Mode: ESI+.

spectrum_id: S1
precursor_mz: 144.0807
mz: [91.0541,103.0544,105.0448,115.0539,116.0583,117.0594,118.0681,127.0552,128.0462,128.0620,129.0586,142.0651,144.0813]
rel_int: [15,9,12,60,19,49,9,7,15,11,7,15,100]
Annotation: Mass differences fit NH3 to 127.0552. Ion formula C10H10N+; adduct and structure open. Retention time: 106 s.

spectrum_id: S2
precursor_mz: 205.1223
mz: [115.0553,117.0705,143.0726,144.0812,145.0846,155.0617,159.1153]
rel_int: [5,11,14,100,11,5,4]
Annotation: Best ion formula, uncertain: C13H17O2+. This ion alone may not settle the call. Much of the strong signal is not assigned to this ion. Retention time: 113 s.

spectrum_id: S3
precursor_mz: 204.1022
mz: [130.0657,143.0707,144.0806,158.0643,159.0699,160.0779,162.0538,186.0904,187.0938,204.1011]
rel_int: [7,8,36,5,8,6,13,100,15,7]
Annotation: Mass differences fit C2H4O2 to 144.0806. Fragments with one fitting formula: 144.0806 C10H10N+, 130.0657 C9H8N+. Retention time: 130 s.

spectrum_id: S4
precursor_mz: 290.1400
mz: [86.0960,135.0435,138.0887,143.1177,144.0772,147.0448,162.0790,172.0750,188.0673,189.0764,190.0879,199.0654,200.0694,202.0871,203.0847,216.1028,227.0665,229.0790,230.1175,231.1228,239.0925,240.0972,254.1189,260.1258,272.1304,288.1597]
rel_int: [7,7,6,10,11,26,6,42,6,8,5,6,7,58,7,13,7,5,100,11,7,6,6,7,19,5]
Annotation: Mass differences fit H2O to 272.1304. Fragments with one fitting formula: 144.0772 C5H10N3O2+, 86.0960 C5H12N+. Retention time: 131 s.

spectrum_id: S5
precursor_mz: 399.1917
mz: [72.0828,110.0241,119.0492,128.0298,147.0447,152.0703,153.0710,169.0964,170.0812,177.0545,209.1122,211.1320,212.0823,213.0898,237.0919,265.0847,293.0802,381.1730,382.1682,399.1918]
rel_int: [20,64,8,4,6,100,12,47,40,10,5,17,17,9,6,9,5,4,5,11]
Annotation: Fragments with one fitting formula: 170.0812 C8H12NO3+, 110.0241 C5H4NO2+. Retention time: 165 s.

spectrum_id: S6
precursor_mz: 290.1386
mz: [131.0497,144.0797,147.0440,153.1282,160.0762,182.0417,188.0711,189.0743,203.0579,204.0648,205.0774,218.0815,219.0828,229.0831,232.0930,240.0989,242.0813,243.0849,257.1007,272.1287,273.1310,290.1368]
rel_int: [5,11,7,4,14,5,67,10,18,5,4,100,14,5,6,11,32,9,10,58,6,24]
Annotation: Mass differences fit H2O to 272.1287, C6H10O4 to 144.0797. C16H20NO4+; most likely C16H19NO4 as [M+H]+. No structure assigned. Retention time: 187 s.
Candidates for C16H19NO4 [M+H]+, with the chance of each: Balfourodine, COc1cccc2c(=O)c3c(n(C)c12)OC(C(C)(C)O)C3: 0.12; COc1cccc2c3c(c(=O)n(C)c12)CC(C(C)(C)O)O3: 0.12; COc1c2c(nc3c(OC)cccc13)OC(C)(C)C(O)C2: 0.07; COc1c2c(nc3c(OC)cccc13)OC(C(C)(C)O)C2: 0.04; not listed: 0.65

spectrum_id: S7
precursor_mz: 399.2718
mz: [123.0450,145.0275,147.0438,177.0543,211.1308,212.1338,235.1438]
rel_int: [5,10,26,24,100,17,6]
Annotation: Best ion formula, uncertain: C20H40NaO6+. Retention time: 204 s.

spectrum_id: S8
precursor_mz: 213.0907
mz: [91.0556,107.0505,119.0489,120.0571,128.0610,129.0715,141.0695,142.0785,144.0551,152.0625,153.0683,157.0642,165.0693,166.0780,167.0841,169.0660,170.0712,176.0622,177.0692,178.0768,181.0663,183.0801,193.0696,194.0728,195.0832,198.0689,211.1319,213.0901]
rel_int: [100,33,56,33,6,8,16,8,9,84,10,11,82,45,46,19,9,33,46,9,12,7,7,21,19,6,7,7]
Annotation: Mass differences fit 2 H2O to 177.0692. Best ion formula, uncertain: C14H13O2+. The call may need more than this one scan. Retention time: 207 s.

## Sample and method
Source given for the study: food metagenome
Mass spectrometer: maXis
Study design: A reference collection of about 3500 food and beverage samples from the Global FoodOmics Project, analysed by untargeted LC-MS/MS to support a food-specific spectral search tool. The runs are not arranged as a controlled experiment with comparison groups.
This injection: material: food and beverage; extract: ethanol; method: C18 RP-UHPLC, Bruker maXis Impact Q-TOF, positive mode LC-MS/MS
Title: Global Foodomics dataset 3500
Tags: food
